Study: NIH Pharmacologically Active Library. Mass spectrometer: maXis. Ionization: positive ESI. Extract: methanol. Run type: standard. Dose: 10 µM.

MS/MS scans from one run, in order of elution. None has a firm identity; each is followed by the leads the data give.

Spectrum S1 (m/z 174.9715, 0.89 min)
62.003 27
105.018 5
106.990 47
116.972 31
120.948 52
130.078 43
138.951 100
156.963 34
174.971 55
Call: Reads as inorganic or metal-containing ion. This scan alone may not settle the call. Estimated probability 0.65.

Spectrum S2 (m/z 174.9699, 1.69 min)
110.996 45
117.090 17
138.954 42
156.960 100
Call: Reads as inorganic or metal-containing ion. This scan alone may not settle the call. Estimated probability 0.75.

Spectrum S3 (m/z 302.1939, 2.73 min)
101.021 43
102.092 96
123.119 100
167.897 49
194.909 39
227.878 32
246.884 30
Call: Tentative composition C15H28NO5+. This scan alone may not settle the call. Some main peaks are unassigned, so the spectrum may be mixed.

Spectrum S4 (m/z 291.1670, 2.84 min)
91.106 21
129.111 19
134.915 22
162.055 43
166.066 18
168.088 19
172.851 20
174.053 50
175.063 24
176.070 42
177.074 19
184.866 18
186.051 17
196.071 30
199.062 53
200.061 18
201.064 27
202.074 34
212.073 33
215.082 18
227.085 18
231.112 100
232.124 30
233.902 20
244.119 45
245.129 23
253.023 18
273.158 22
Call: [M+H]+ of C16H22N2O3; best candidate, uncertain: Procaterol, CCC(NC(C)C)C(O)c1ccc(O)c2nc(O)ccc12. Some main peaks are unassigned, so the spectrum may be mixed.

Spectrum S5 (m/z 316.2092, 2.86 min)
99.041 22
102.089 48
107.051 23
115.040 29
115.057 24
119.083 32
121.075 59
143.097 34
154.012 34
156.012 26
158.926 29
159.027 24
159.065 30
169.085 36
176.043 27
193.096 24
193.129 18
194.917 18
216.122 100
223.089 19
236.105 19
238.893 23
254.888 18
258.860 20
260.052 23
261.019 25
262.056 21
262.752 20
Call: Tentative composition C16H30NO5+. This scan alone may not settle the call. Some main peaks are unassigned, so the spectrum may be mixed.

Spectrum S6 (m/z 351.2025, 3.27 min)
101.025 27
102.092 22 C5H12NO+
123.120 22
124.117 22
164.107 21 C10H14NO+ (C12H13NO lost)
176.109 20
197.119 22
205.101 21 C16H13+ (C6H14N2O2 lost)
206.102 21
216.132 26
231.097 23
234.142 24
247.134 21
265.113 24
266.116 59 C17H16NO2+ (C5H11N lost)
267.122 25
278.178 20
278.929 23
279.125 21
280.131 51 C18H18NO2+ (C4H9N lost)
294.152 59
307.153 26
308.159 20
322.181 34 C21H24NO2+ (CH3N lost)
323.172 29 C20H23N2O2+ (C2H4 lost)
324.179 30
325.205 21
351.203 100 C22H27N2O2+ (precursor)
Call: [M+H]+ of C22H26N2O2; best candidate, uncertain: vinpocetine, CCOC(=O)C1=CC2(CC)CCCN3CCc4c(n1c1ccccc41)C32. Estimated probability 0.56.
Possible structures for C22H26N2O2 [M+H]+ (probability): vinpocetine, CCOC(=O)C1=CC2(CC)CCCN3CCc4c(n1c1ccccc41)C32 0.56; other 0.44

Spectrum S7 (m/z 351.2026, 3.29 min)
93.089 25
113.896 24
165.971 26
184.190 28
218.103 25
223.113 25 C16H15O+ (C6H12N2O lost)
233.092 24
239.949 24
240.097 24
242.912 29
249.137 26 C17H17N2+ (C5H10O2 lost)
250.073 24
252.104 34 C16H14NO2+ (C6H13N lost)
253.073 26
253.112 38
264.101 25 C17H14NO2+ (C5H13N lost)
266.118 58 C17H16NO2+ (C5H11N lost)
267.118 25
278.114 27 C18H16NO2+ (C4H11N lost)
280.131 83 C18H18NO2+ (C4H9N lost)
281.190 25 C20H25O+ (C2H2N2O lost)
282.141 26
294.150 78 C19H20NO2+ (C3H7N lost)
303.030 25
308.158 54
320.156 25
323.175 31 C20H23N2O2+ (C2H4 lost)
351.204 100 C22H27N2O2+ (precursor)
Call: [M+H]+ of C22H26N2O2; best candidate, uncertain: vinpocetine, CCOC(=O)C1=CC2(CC)CCCN3CCc4c(n1c1ccccc41)C32. Estimated probability 0.56.
Possible structures for C22H26N2O2 [M+H]+ (probability): vinpocetine, CCOC(=O)C1=CC2(CC)CCCN3CCc4c(n1c1ccccc41)C32 0.56; other 0.44

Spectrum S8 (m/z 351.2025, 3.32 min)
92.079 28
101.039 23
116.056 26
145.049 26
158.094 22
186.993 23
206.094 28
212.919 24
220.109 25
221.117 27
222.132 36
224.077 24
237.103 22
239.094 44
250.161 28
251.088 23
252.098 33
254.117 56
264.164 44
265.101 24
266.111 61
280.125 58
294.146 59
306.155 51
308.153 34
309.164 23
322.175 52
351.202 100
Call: Tentative composition C22H27N2O2+.

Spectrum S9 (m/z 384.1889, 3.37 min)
72.930 15
89.955 19
133.062 23
135.049 16
157.103 16 C12H13+
163.037 14 C9H7O3+
167.063 10
177.053 15 C10H9O3+
178.061 21 C8H8N3O2+
178.912 26
179.058 13 C12H7N2+
191.031 100
192.035 16
193.085 18 C11H13O3+ (C10H13N3O lost)
195.103 15
205.050 15 C11H9O4+ (C10H17N3 lost)
206.052 32
207.061 10
215.044 10 C11H7N2O3+ (C10H19NO lost)
221.079 49 C12H13O4+ (C9H13N3 lost)
222.077 17 C11H12NO4+ (C10H14N2 lost)
275.955 18
281.181 11
286.984 13
350.242 11
351.237 11
354.014 15
376.779 11
Call: Tentative composition C21H26N3O4+. Estimated probability 0.57.
Possible structures for C21H25N3O4 [M+H]+ (probability): COc1ccc(C=CC(=O)N2CCN(c3ccccn3)CC2)c(OC)c1OC 0.20; COc1cc(C=CC(=O)N2CCN(c3ccccn3)CC2)cc(OC)c1OC 0.09; other 0.71

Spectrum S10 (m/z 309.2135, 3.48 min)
48.909 11
64.952 8
67.952 12
71.082 9
100.111 29 C6H14N+
103.886 11
104.992 12
106.066 13 C7H8N+
108.041 23
136.037 74 C7H6NO2+ (C10H23NO lost)
136.076 10 C8H10NO+ (C9H19NO2 lost)
137.006 7
137.041 36
152.106 17 C9H14NO+ (C8H15NO2 lost)
180.068 18
184.961 12
192.101 100 C11H14NO2+ (C6H15NO lost)
193.102 20
200.224 5
202.102 11
211.142 5 C11H19N2O2+ (C6H10O lost)
213.995 12
216.126 12
230.868 11
231.937 14
236.127 42 C13H18NO3+ (C4H11N lost)
236.166 15 C14H22NO2+ (C3H7NO lost)
237.128 13
Call: [M+H]+ of C17H28N2O3; best candidate, uncertain: Oxybuprocaine, CCCCOc1cc(C(=O)OCCN(CC)CC)ccc1N. Estimated probability 0.56.
Possible structures for C17H28N2O3 [M+H]+ (probability): Oxybuprocaine, CCCCOc1cc(C(=O)OCCN(CC)CC)ccc1N 0.56; other 0.44

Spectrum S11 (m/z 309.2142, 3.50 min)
67.036 9
95.011 11 C5H3O2+
100.112 16 C6H14N+
101.117 7
102.090 8 C5H12NO+
107.850 8
108.045 18 C6H6NO+
112.035 10
117.070 8 C9H9+ (C8H20N2O3 lost)
121.135 9
133.046 7
135.037 9
136.039 100 C7H6NO2+ (C10H23NO lost)
137.036 9
143.092 8
146.117 8 C7H16NO2+ (C10H13NO lost)
158.115 8
176.027 11
179.061 8
180.067 9 C9H10NO3+ (C8H19N lost)
185.955 8
190.085 8
192.102 67 C11H14NO2+ (C6H15NO lost)
193.103 20
200.856 16
212.913 7
236.130 17 C13H18NO3+ (C4H11N lost)
Call: [M+H]+ of C17H28N2O3; best candidate, uncertain: Oxybuprocaine, CCCCOc1cc(C(=O)OCCN(CC)CC)ccc1N. Class: Benzene and substituted derivatives. Estimated probability 0.62.
Possible structures for C17H28N2O3 [M+H]+ (probability): Oxybuprocaine, CCCCOc1cc(C(=O)OCCN(CC)CC)ccc1N 0.62; 2-(diethylamino)ethyl 3-amino-4-butoxybenzoate, CCCCOc1ccc(C(=O)OCCN(CC)CC)cc1N 0.09; Metabutoxycaine, CCCCOc1c(N)cccc1C(=O)OCCN(CC)CC 0.09; other 0.20

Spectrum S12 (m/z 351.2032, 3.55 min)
180.077 24
207.103 29
208.113 26 C15H14N+ (C7H13NO2 lost)
220.112 23 C16H14N+ (C6H13NO2 lost)
222.130 50 C16H16N+ (C6H11NO2 lost)
234.120 25
249.144 24
250.080 29
250.138 22
251.100 30
252.107 30
253.107 52
264.096 27
265.108 18
266.115 56 C17H16NO2+ (C5H11N lost)
267.121 26
276.104 25
277.171 21 C19H21N2+ (C3H6O2 lost)
279.133 23
280.130 100 C18H18NO2+ (C4H9N lost)
281.139 37
282.146 23 C18H20NO2+ (C4H7N lost)
294.149 41 C19H20NO2+ (C3H7N lost)
306.143 30
308.157 51
321.154 20
323.173 51 C20H23N2O2+ (C2H4 lost)
351.206 82 C22H27N2O2+ (precursor)
Call: [M+H]+ of C22H26N2O2; best candidate, uncertain: vinpocetine, CCOC(=O)C1=CC2(CC)CCCN3CCc4c(n1c1ccccc41)C32. Class: Eburnan-type alkaloids. Estimated probability 0.62.
Possible structures for C22H26N2O2 [M+H]+ (probability): vinpocetine, CCOC(=O)C1=CC2(CC)CCCN3CCc4c(n1c1ccccc41)C32 0.62; CCOC(=O)C1=CC2C(CC)CCN3CCc4c(n1c1ccccc41)C23 0.03; other 0.35

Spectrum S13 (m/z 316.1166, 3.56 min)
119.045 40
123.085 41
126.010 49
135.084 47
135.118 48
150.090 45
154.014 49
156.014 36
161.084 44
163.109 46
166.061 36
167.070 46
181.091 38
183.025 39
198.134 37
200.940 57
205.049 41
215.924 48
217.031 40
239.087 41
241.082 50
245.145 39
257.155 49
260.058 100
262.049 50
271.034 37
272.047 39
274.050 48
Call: Tentative composition C19H19NNaS+. This ion alone may not settle the call. Some main peaks are unassigned, so the spectrum may be mixed.

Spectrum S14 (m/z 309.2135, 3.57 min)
54.958 9
56.012 6 C2H2NO+
72.943 6
79.998 7
100.112 9 C6H14N+
101.115 8
108.045 15 C6H6NO+
111.028 7
112.036 7
116.948 8
136.038 100 C7H6NO2+ (C10H23NO lost)
138.040 10
179.067 7
180.064 7 C9H10NO3+ (C8H19N lost)
181.067 7
192.102 85 C11H14NO2+ (C6H15NO lost)
193.108 34
194.103 7
223.128 11
236.130 27 C13H18NO3+ (C4H11N lost)
272.163 8
279.072 6
Call: [M+H]+ of C17H28N2O3; a weak lead is Oxybuprocaine, CCCCOc1cc(C(=O)OCCN(CC)CC)ccc1N or something close to it. Estimated probability 0.67.
Possible structures for C17H28N2O3 [M+H]+ (probability): Oxybuprocaine, CCCCOc1cc(C(=O)OCCN(CC)CC)ccc1N 0.44; 2-(diethylamino)ethyl 3-amino-4-butoxybenzoate, CCCCOc1ccc(C(=O)OCCN(CC)CC)cc1N 0.07; Metabutoxycaine, CCCCOc1c(N)cccc1C(=O)OCCN(CC)CC 0.06; other 0.43

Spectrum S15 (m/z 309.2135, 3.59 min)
46.929 4
66.077 4
71.104 4
79.110 5
81.030 4
100.111 19 C6H14N+
108.043 8 C6H6NO+
109.060 4 C2H9N2O3+
111.036 6
123.114 4
125.043 4
136.038 100 C7H6NO2+ (C10H23NO lost)
137.042 14
138.048 4
162.830 4
179.053 13
180.060 10
181.027 5
190.798 6
192.101 98 C11H14NO2+ (C6H15NO lost)
193.106 8
202.105 5
216.123 6
221.929 4
236.128 14 C13H18NO3+ (C4H11N lost)
237.122 4
278.152 5
Call: [M+H]+ of C17H28N2O3; best candidate, uncertain: Oxybuprocaine, CCCCOc1cc(C(=O)OCCN(CC)CC)ccc1N. Estimated probability 0.57.
Possible structures for C17H28N2O3 [M+H]+ (probability): Oxybuprocaine, CCCCOc1cc(C(=O)OCCN(CC)CC)ccc1N 0.57; other 0.43
